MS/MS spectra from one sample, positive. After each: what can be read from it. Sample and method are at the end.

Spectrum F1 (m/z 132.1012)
strong (>30%): 56.0491 [C3H6N+ (C3H8O2 lost)] 74.0594 [C3H8NO+ (C3H6O lost)] 90.0543 [C3H8NO2+ (C3H6 lost)]
medium (5-30%): 58.0647 [C3H8N+ (C3H6O2 lost)] 59.0725 60.0439 [C2H6NO+ (C4H8O lost)] 86.0594 [C4H8NO+ (C2H6O lost)] 86.0957 [C5H12N+ (CH2O2 lost)] 87.0546 88.0386 [C3H6NO2+ (C3H8 lost)] 102.0542 [C4H8NO2+ (C2H6 lost)] 132.1009 [C6H14NO2+ precursor]
weak (<5%): 72.0549 87.0782 114.0652 117.1221
ID: C6H14NO2+; most likely C6H13NO2 as [M+H]+. No structure assigned. (p = 0.90). Observed at 1.2 min.

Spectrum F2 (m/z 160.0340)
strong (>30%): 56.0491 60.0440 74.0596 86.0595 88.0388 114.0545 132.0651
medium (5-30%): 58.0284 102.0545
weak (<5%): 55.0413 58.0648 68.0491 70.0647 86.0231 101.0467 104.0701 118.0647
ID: Fragments with one fitting formula: 88.0388 C3H6NO2+, 60.0440 C2H6NO+, 58.0284 C2H4NO+. No formula scored well. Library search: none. Observed at 1.2 min.

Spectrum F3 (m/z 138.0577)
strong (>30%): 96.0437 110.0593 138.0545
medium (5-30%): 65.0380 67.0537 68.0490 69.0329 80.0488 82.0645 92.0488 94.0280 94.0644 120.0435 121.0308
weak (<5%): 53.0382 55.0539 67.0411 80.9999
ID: Mass differences fit NH3 to 121.0308. No formula scored well. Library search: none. Observed at 1.2 min.

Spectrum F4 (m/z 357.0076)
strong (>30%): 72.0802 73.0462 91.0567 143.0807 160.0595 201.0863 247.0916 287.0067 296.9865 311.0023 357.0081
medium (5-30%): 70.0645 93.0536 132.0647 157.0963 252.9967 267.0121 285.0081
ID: Mass differences fit CH2O2 to 311.0023, C2H4O2 to 296.9865. Fragments with one fitting formula: 143.0807 C6H11N2O2+, 132.0647 C5H10NO3+, 93.0536 C3H9O3+, 72.0802 C4H10N+, 70.0645 C4H8N+. No formula scored well. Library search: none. Observed at 1.2 min.

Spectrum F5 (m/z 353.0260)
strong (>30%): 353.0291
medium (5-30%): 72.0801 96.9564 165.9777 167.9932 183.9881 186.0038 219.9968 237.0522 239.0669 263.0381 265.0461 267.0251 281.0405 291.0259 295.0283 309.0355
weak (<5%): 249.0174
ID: Likely calcium adduct ion: CaC10H14N2O8Na+. (p = 0.81). Observed at 1.2 min.

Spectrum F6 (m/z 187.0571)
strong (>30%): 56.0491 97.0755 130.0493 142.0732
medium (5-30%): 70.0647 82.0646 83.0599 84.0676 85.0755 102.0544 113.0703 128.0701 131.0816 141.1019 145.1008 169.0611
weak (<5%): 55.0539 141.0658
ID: Fragments with one fitting formula: 130.0493 C5H8NO3+, 113.0703 C5H9N2O+, 83.0599 C4H7N2+, 82.0646 C5H8N+, 56.0491 C3H6N+. No formula scored well. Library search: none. Observed at 1.2 min.

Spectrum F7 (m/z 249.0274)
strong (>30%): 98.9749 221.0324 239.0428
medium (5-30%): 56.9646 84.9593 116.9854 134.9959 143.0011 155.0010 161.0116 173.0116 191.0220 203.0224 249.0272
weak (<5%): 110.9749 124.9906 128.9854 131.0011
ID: Likely calcium adduct ion: CaC7H13O7+. (p = 0.95). Observed at 1.2 min.

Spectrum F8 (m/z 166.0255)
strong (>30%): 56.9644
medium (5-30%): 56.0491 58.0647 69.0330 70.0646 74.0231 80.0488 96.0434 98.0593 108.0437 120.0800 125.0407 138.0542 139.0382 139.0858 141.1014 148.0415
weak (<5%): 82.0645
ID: Fragments with one fitting formula: 98.0593 C5H8NO+, 74.0231 C2H4NO2+, 70.0646 C4H8N+, 69.0330 C4H5O+, 58.0647 C3H8N+, 56.0491 C3H6N+. No formula scored well. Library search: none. Observed at 1.2 min.

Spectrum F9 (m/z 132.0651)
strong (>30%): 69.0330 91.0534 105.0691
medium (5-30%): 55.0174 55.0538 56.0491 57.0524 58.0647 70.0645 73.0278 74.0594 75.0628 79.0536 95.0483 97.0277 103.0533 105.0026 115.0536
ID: Ion formula probably C5H10NO3+. This ion alone may not settle the call. Some main peaks are unassigned, so the spectrum may be mixed. Observed at 1.2 min.

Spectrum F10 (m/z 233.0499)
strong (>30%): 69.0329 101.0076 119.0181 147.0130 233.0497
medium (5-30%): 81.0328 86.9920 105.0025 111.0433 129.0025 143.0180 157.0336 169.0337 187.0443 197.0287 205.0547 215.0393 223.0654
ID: Mass differences fit CO to 205.0547, 2 H2O to 197.0287, CH2O2 + H2O to 169.0337, C5H8O4 to 101.0076. No formula scored well. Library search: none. Observed at 1.2 min.

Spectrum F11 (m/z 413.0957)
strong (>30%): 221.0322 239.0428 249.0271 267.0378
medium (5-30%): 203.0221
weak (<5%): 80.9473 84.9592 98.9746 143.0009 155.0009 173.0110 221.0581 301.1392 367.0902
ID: Mass differences fit C6H10O4 to 267.0378. Ranked ion formulas (unconfirmed): C16H23NaO9P+ 0.77. The first would be C16H23O9P as [M+Na]+. If C16H23NaO9P+: fragments: 267.0378 C10H13NaO5P+, 249.0271 C10H11NaO4P+, 239.0428 C9H13NaO4P+, 221.0322 C9H11NaO3P+. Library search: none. Observed at 1.2 min.

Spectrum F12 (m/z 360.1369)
strong (>30%): 73.0462 91.0567 178.0942 [C7H13N3NaO+] 186.1225 [C8H16N3O2+] 240.0947 [C8H15N3NaO4+]
medium (5-30%): 57.0694 [C4H9+] 71.0850 [C5H11+] 72.0803 [C4H10N+] 74.0457 85.1008 [C6H13+] 129.1019 [C6H13N2O+] 153.0622 [C5H10N2NaO2+] 204.0832 [C6H15NNaO5+] 270.0502 316.1458 [C11H23N3NaO6+ (CO2 lost)] 343.9966 345.9755 360.1352 [C12H23N3NaO8+ precursor]
ID: C12H23N3NaO8+; most likely C12H23N3O8 as [M+Na]+. No structure assigned. Class: Carboxylic acids and derivatives. This ion alone may not settle the call. (p = 0.93). Observed at 1.3 min.

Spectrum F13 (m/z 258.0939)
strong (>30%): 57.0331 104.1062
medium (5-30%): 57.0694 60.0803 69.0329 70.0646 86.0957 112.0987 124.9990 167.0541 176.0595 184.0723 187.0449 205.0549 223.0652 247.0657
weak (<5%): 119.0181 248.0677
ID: Ranked ion formulas (unconfirmed): C15H16NOS+ 0.59; C9H17NNaO6+ 0.17. The first would be C15H15NOS as [M+H]+. If C15H16NOS+: fragments: 70.0646 C4H8N+, 69.0329 C4H5O+, 60.0803 C3H10N+, 57.0694 C4H9+, 57.0331 C3H5O+. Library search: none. Observed at 1.3 min.

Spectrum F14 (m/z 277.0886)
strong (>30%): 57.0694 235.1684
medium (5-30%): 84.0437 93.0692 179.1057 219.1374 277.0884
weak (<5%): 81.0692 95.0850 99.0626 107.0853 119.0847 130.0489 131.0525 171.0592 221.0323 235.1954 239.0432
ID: C9H18NaO8+; most likely C9H18O8 as [M+Na]+. No structure assigned. Some main peaks are unassigned, so the spectrum may be mixed. Observed at 1.3 min.

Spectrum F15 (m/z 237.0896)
strong (>30%): 55.0539 [C4H7+] 56.0490 [C3H6N+] 57.0695 [C4H9+] 67.0537 [C5H7+] 69.0693 [C5H9+] 73.0462 74.0594 [C3H8NO+] 81.0692 [C6H9+] 83.0848 [C6H11+] 91.0565 [C4H11S+] 93.0693 [C7H9+] 95.0849 [C7H11+] 99.0548 [C4H7N2O+] 122.0231 [C6H4NO2+] 173.0913 [C7H13N2O3+ (CH4OS lost)] 223.0630
medium (5-30%): 107.0846 [C8H11+] 121.1003
ID: Ion formula probably C8H17N2O4S+. This spectrum alone may not be enough to confirm it. (p = 0.76). Observed at 1.3 min.
Candidates for C8H16N2O4S [M+H]+, with the chance of each: 2-(2-aminopropanoylamino)-4-methylsulfinylbutanoic acid, CC(N)C(=O)NC(CCS(C)=O)C(=O)O: 0.13; CC(NC(=O)C(N)CCS(C)=O)C(=O)O (in silico): 0.03; not listed: 0.84

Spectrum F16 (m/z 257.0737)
strong (>30%): 55.0539 [C4H7+] 57.0695 [C4H9+] 69.0330 [C4H5O+] 71.0850 [C5H11+] 80.9474 221.0323
medium (5-30%): 67.0537 [C5H7+] 69.0693 [C5H9+] 81.0692 [C6H9+] 89.0590 [C4H9O2+] 95.0849 [C7H11+] 108.0440 [C6H6NO+] 109.1004 125.0703 [C6H9N2O+] 144.1010 [C7H14NO2+] 161.1323 240.0861 257.0737 [C8H14N2NaO6+ precursor]
ID: Tentatively Ethylenediaminetriacetic acid, O=C(O)CNCCN(CC(=O)O)CC(=O)O (C8H14N2O6, [M+Na]+). Class: Carboxylic acids and derivatives. This ion alone may not settle the call. (p = 0.63). Observed at 1.3 min.

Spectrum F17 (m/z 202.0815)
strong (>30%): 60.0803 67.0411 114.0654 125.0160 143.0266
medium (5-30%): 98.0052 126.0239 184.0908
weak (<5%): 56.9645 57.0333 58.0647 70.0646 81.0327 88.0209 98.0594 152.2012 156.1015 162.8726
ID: Fragments with one fitting formula: 114.0654 C4H8N3O+, 60.0803 C3H10N+. No formula scored well. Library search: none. Observed at 1.3 min.

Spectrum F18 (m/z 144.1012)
strong (>30%): 56.0491 [C3H6N+ (C4H8O2 lost)] 58.0647 [C3H8N+ (C4H6O2 lost)] 60.0440 [C2H6NO+ (C5H8O lost)] 82.0645 [C5H8N+ (C2H6O2 lost)] 84.0802 [C5H10N+ (C2H4O2 lost)] 88.0387 [C3H6NO2+ (C4H8 lost)] 100.0468 100.0751 [C5H10NO+ (C2H4O lost)] 118.0644
medium (5-30%): 55.0539 [C4H7+ (C3H7NO2 lost)] 59.0680 70.0646 [C4H8N+ (C3H6O2 lost)] 81.0328 [C5H5O+ (C2H9NO lost)] 83.0485 [C5H7O+ (C2H7NO lost)] 86.0593 [C4H8NO+ (C3H6O lost)] 87.0433 [C4H7O2+ (C3H7N lost)] 91.0536 [C7H7+ (2 H2O + NH3 lost)] 128.0698 [C6H10NO2+ (CH4 lost)]
ID: Composition C7H14NO2+; not identified further. This scan alone may not settle the call. (p = 0.93). Observed at 1.3 min.

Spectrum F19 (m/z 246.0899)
strong (>30%): 60.0803 [C3H10N+] 67.0411 114.0654 [C4H8N3O+] 125.0160 [C5H5N2S+] 143.0266 [C5H7N2OS+]
medium (5-30%): 73.0278 [C3H5O2+] 98.0052 [C4H4NS+] 132.0647 [C5H10NO3+] 160.0597 184.0897 [C8H14N3S+ (CH2O3 lost)] 202.1002 [C8H16N3OS+ (CO2 lost)]
weak (<5%): 56.0490 57.0331 74.0595 84.0801 86.0593 [C4H8NO+] 102.0540 126.0239
ID: C9H16N3O3S+; most likely C9H16N3O3S as [M]+. No structure assigned. (p = 0.73). Observed at 1.3 min.
Candidates, with the chance of each: C[N+](C)(C)C(C(=O)[O-])C(O)c1c[nH]c(=S)[nH]1 as [M]+: 0.18; C[N+](C)(C)C(Cc1cnc(SO)[nH]1)C(=O)O as [M]+: 0.06; not listed: 0.76

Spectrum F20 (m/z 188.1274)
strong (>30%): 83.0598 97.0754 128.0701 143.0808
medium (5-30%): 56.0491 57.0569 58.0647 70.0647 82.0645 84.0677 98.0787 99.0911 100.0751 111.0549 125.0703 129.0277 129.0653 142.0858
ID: Composition C9H18NO3+; not identified further. This scan alone may not settle the call. Some main peaks are unassigned, so the spectrum may be mixed. Observed at 1.3 min.

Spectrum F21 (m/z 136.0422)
strong (>30%): 73.0278 [C3H5O2+ (CH5NS lost)] 74.9893 [C2H3OS+ (C2H7NO lost)] 77.0049 [C2H5OS+ (C2H5NO lost)] 119.0153 [C4H7O2S+ (NH3 lost)]
medium (5-30%): 55.0174 [C3H3O+ (CH7NOS lost)] 55.9449 61.0102 [C2H5S+ (C2H5NO2 lost)] 71.0122 [C3H3O2+ (CH7NS lost)] 75.0257 [C3H7S+ (CH3NO2 lost)] 80.0488 90.0365 [C3H8NS+ (CH2O2 lost)] 91.0535 93.0565 109.0101 117.9449 136.0385
weak (<5%): 53.0383 [C4H5+ (H5NO2S lost)] 108.0798
ID: Tentatively Methylcysteine, CSCC(N)C(=O)O (C4H9NO2S, [M+H]+). Class: Carboxylic acids and derivatives. (p = 0.59). Observed at 1.3 min.
Candidates for C4H9NO2S [M+H]+, with the chance of each: Methylcysteine, CSCC(N)C(=O)O: 0.59; not listed: 0.41

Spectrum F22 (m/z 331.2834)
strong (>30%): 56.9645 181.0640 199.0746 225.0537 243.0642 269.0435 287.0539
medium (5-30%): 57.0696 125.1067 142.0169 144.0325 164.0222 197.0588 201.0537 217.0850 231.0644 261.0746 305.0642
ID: Composition C19H39O4+; not identified further. Some main peaks are unassigned, so the spectrum may be mixed. Observed at 1.3 min.

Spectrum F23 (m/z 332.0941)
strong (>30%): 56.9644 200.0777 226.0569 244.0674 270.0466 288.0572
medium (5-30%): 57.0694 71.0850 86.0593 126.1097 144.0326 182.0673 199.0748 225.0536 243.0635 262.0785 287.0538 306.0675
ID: Composition C11H19NNaO9+; not identified further. This scan alone may not settle the call. Some main peaks are unassigned, so the spectrum may be mixed. Observed at 1.3 min.

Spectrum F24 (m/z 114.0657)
strong (>30%): 56.0491 [C3H6N+ (CH2N2O lost)] 86.0594 114.0654 [C4H8N3O+ precursor]
medium (5-30%): 58.0283 [C2H4NO+ (C2H4N2 lost)] 68.0490
weak (<5%): 58.0647 70.0646 71.0315 72.0438 97.0106
ID: C4H8N3O+; most likely C4H7N3O as [M+H]+. No structure assigned. (p = 0.86). Observed at 1.3 min.

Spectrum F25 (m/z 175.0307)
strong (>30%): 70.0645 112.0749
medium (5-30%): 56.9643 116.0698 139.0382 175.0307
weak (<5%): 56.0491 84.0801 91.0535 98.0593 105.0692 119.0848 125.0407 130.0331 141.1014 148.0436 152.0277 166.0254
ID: No formula scored well. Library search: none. Observed at 1.3 min.

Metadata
Source: Homo sapiens
Acquired on: Orbitrap Fusion Lumos
Sample metadata: group: suite 3 material C; extract: cold ethanol protein precipitation; material: plasma (NIST RM 8231 suite); method: C18 HSS T3, positive mode
Title: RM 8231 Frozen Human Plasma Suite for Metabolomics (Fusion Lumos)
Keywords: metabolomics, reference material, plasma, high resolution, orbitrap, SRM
